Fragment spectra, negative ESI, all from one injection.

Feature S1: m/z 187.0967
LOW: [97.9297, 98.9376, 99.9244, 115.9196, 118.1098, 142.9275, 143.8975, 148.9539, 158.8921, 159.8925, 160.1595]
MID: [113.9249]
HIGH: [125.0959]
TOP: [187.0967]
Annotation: Reads as inorganic or metal-containing ion. This scan alone may not settle the call. (p = 0.78). It comes off at 304 s. CE 21.5.

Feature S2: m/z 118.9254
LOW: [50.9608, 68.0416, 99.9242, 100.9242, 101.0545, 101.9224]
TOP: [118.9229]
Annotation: Reads as inorganic or metal-containing ion. (p = 0.80). It comes off at 304 s. CE 21.5.

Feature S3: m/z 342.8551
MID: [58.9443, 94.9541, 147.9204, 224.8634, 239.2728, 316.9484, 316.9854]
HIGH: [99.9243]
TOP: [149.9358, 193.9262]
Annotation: Reads as inorganic or metal-containing ion. (p = 0.80). It comes off at 305 s. CE 21.5.

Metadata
Sample origin: Solanum lycopersicum
Acquired on: Thermo Q Exactive Plus Orbitrap
Study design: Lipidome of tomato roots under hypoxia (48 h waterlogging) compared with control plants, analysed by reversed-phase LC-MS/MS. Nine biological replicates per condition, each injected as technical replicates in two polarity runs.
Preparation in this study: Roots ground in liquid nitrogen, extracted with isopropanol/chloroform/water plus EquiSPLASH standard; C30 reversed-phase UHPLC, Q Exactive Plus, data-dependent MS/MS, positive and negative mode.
Material: roots
Method: C30 reversed phase, negative mode
Treatment: control (no waterlogging)
Strain: Moneymaker
Extract: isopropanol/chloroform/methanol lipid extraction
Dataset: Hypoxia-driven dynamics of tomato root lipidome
